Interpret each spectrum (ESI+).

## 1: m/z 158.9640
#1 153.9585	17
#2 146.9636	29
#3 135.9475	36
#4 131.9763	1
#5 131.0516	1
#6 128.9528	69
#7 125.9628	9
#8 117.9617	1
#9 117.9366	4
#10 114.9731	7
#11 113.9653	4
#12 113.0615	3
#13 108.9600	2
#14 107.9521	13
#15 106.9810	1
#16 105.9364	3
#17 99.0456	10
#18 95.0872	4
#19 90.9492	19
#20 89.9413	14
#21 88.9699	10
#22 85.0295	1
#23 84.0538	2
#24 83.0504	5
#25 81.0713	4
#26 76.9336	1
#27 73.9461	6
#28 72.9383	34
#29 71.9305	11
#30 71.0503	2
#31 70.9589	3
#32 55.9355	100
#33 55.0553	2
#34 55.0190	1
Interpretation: Likely inorganic or metal-containing ion. RT = 195 s

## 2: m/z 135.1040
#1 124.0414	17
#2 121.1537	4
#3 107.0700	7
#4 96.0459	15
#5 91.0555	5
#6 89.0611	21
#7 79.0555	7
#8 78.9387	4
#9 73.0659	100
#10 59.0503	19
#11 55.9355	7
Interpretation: Precursor loses C2H6O to 89.0611. RT = 195 s

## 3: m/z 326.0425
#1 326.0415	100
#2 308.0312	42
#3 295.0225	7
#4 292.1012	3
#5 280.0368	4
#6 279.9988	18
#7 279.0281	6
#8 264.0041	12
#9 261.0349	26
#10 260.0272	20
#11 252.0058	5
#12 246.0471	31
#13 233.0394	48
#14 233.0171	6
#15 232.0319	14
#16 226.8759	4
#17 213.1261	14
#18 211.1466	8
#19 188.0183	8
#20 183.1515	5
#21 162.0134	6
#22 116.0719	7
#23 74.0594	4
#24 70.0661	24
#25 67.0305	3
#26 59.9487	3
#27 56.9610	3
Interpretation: Precursor loses H2O to 308.0312. Fragments with one fitting formula: 74.0594 C3H8NO+. RT = 197 s

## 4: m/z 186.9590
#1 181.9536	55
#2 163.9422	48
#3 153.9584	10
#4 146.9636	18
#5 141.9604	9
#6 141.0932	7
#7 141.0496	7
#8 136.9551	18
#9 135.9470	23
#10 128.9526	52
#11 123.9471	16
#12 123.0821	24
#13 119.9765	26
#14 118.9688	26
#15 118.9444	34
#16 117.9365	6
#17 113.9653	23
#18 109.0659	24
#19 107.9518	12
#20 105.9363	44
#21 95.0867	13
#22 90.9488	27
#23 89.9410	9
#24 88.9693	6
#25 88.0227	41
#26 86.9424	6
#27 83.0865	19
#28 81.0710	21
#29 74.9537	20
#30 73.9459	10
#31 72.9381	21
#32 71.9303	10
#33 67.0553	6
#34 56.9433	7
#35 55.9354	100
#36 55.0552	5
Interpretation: Likely inorganic or metal-containing ion. RT = 198 s

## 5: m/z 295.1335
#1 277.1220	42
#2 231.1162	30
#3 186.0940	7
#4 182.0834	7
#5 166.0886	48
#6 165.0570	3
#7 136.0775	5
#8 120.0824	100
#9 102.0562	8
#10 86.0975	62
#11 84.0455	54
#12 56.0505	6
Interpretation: Precursor loses H2O to 277.1220, CH2O2 + H2O to 231.1162. RT = 198 s

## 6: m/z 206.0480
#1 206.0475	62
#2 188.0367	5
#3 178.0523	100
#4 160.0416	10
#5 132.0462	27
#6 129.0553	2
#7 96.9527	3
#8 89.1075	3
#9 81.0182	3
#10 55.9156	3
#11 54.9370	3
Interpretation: Precursor loses CO to 178.0523, CH2O2 to 160.0416. Ranked ion formulas (unconfirmed): C7H12NO4S+ (51% of fragment height). The first would be C7H11NO4S as [M+H]+. Under C7H12NO4S+: assigned ions: 188.0367 C7H10NO3S+, 178.0523 C6H12NO3S+. RT = 201 s

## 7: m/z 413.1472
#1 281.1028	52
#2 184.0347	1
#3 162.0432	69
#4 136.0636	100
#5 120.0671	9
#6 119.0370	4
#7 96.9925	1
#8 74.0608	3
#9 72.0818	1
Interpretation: Likely metal adduct ion. RT = 203 s

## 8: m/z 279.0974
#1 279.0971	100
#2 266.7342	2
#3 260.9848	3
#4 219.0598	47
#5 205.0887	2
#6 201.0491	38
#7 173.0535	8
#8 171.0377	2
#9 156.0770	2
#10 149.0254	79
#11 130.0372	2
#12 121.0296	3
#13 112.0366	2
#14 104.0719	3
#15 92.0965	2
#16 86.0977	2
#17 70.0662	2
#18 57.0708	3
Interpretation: Ion formula probably C13H15N2O5+. This spectrum alone may not be enough to confirm it. RT = 203 s

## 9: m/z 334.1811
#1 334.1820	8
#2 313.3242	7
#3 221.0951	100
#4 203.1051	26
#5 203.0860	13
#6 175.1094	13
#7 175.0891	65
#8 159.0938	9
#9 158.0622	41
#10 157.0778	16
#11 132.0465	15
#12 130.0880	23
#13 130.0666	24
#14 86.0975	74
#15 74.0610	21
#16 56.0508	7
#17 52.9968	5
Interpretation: Ion formula probably C14H28N3O4S+. This scan alone may not settle the call. RT = 204 s

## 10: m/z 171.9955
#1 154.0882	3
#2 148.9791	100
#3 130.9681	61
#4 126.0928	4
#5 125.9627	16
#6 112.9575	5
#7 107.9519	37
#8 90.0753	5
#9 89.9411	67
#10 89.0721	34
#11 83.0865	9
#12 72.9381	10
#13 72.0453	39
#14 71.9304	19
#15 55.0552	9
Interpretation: Likely inorganic or metal-containing ion. RT = 205 s

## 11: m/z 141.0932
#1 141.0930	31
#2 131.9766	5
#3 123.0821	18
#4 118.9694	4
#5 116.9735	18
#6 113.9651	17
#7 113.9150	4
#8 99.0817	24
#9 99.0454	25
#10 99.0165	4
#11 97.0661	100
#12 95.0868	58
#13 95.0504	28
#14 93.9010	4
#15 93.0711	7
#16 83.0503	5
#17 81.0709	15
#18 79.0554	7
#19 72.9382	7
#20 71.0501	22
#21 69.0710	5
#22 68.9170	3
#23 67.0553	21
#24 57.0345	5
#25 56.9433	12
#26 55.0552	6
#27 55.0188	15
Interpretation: Precursor loses C2H2O to 99.0817, C3H6 to 99.0454, CH2O2 to 95.0868, C2H6O to 95.0504. RT = 209 s

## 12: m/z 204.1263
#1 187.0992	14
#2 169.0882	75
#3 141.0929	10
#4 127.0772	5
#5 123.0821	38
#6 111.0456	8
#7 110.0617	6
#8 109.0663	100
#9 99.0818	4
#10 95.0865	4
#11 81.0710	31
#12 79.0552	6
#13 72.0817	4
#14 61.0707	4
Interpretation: Precursor loses NH3 to 187.0992, H2O + NH3 to 169.0882. RT = 209 s

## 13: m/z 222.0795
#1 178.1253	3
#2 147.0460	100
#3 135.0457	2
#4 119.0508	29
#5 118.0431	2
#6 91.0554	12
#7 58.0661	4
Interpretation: Composition C8H16NO4S+; not identified further. This scan alone may not settle the call. RT = 210 s

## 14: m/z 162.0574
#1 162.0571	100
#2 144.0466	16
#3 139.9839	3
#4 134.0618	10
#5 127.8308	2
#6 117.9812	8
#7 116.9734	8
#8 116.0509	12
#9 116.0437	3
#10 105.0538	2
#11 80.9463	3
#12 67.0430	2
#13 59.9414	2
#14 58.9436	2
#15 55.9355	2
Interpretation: Ion formula probably C6H12NO2S+. Another ion of the same compound would help confirm this. RT = 212 s

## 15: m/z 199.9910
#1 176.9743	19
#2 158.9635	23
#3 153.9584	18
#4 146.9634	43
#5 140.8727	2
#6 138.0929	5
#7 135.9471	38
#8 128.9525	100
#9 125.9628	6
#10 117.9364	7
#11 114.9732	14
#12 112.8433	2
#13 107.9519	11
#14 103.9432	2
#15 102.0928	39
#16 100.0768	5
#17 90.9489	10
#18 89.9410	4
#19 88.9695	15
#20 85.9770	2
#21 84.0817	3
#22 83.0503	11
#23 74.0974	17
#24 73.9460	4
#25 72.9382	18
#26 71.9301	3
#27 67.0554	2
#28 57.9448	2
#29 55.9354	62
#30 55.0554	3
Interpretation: Likely inorganic or metal-containing ion. RT = 212 s

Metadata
Species: Mus musculus
MS platform: Q Exactive
Title: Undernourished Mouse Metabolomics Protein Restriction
